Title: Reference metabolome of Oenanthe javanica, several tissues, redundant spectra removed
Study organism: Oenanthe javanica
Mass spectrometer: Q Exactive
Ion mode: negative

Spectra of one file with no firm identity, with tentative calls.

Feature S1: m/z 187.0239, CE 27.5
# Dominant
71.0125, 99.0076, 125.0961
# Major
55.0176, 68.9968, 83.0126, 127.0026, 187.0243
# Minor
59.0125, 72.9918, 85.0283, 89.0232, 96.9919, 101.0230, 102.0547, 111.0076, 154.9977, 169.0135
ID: Neutral losses: H2O to 169.0135, CH4O to 154.9977, C2H4O2 to 127.0026, C3H2O3 to 101.0230.

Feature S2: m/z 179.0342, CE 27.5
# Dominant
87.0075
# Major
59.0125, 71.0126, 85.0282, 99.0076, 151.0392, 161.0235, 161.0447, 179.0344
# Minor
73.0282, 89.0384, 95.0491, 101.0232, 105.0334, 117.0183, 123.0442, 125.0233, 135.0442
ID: Neutral losses: H2O to 161.0235, CO to 151.0392, CO2 to 135.0442, C2H2O3 to 105.0334.

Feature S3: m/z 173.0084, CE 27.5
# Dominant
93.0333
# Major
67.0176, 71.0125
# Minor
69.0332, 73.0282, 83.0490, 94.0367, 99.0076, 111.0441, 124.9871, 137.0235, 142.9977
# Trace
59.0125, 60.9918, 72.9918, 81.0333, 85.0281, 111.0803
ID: Composition C6H5O6-; not identified further.

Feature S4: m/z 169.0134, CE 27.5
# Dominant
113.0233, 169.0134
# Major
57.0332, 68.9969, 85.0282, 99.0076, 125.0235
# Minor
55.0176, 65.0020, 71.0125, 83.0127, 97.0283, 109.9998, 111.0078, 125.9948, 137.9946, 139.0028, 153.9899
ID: Neutral losses: CH2O to 139.0028, CO2 to 125.0235, C3H2O3 to 83.0127.

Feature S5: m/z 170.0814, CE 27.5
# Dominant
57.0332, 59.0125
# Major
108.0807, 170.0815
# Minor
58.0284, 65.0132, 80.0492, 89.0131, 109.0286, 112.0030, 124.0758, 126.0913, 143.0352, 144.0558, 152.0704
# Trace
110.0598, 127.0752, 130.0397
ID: Neutral losses: CO2 to 126.0913, CH2O2 to 124.0758.

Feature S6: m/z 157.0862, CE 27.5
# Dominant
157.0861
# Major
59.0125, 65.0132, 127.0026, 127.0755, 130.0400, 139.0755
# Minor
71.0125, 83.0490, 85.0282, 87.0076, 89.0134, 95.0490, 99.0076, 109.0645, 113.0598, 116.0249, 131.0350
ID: Neutral losses: H2O to 139.0755, CH2O to 127.0755.

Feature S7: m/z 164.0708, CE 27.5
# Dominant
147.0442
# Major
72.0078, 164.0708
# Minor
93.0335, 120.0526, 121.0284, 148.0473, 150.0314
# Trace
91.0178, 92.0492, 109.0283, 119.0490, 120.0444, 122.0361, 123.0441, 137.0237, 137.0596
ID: Neutral losses: NH3 to 147.0442.

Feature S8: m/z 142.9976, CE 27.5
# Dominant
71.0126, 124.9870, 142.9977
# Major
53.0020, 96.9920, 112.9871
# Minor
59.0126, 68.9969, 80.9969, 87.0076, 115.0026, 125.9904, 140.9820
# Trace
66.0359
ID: Neutral losses: H2O to 124.9870, CO to 115.0026, CH2O to 112.9871, CH2O2 to 96.9920.

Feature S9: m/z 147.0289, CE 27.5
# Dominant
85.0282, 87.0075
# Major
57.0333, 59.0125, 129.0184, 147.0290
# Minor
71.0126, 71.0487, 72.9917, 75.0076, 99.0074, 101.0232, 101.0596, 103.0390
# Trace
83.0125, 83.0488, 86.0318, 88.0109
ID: Neutral losses: H2O to 129.0184, CO2 to 103.0390, CH2O2 to 101.0232, C2H4O2 to 87.0075.

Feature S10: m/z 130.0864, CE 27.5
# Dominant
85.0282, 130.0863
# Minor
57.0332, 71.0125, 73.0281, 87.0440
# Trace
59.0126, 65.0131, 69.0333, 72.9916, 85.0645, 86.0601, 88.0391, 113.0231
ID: Neutral losses: C2H7N to 85.0282, C3H9N to 71.0125.

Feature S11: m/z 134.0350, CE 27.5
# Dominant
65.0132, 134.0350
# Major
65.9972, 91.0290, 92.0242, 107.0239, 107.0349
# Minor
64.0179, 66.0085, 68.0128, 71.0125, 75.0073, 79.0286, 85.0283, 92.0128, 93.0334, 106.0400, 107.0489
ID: Neutral losses: HCN to 107.0239, CO to 106.0400, C2H2O to 92.0242, HNCO to 91.0290.

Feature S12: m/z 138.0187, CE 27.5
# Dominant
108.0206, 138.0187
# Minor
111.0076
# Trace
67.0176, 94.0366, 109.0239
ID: Neutral losses: HCN to 111.0076. Low-mass fragments fit 108.0206 C4H2N3O-.

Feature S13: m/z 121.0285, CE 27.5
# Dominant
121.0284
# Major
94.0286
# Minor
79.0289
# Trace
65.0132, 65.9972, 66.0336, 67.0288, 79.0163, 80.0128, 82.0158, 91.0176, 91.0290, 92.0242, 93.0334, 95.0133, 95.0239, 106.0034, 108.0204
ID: Neutral losses: CO to 93.0334. Low-mass fragments fit 108.0204 C4H2N3O-.

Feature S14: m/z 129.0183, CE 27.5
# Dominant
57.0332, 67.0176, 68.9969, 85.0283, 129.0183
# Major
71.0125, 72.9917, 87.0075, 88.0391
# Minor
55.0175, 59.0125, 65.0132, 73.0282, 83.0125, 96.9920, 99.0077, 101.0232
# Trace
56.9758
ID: Neutral losses: CO to 101.0232, C2H2O to 87.0075, CO2 to 85.0283, C2H4O2 to 68.9969.

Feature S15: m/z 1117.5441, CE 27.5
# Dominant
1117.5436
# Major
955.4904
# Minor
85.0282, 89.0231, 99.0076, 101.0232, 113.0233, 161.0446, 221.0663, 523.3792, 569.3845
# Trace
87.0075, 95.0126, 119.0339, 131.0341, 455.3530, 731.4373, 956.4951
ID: Tentatively Calendulaglycoside A, CC1(C)CCC2(C(=O)OC3OC(CO)C(O)C(O)C3O)CCC3(C)C(=CCC4C5(C)CCC(OC6OC(C(=O)O)C(O)C(OC7OC(CO)C(O)C(O)C7O)C6OC6OC(CO)C(O)C(O)C6O)C(C)(C)C5CCC43C)C2C1 or a related isomer (C54H86O24, [M-H]-).

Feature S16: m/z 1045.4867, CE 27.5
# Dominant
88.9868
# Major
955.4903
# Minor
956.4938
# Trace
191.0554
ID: Ion formula probably C50H77O23-.

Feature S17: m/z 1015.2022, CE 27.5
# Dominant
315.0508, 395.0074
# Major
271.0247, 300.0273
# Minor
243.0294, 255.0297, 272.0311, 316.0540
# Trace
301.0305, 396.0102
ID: Ion formula probably C42H47O27S-. Estimated probability 0.61.
Fragment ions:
  395.0074 C16H11O10S-
  315.0508 C16H11O7-
  300.0273 C15H8O7-•
  243.0294 C13H7O5-
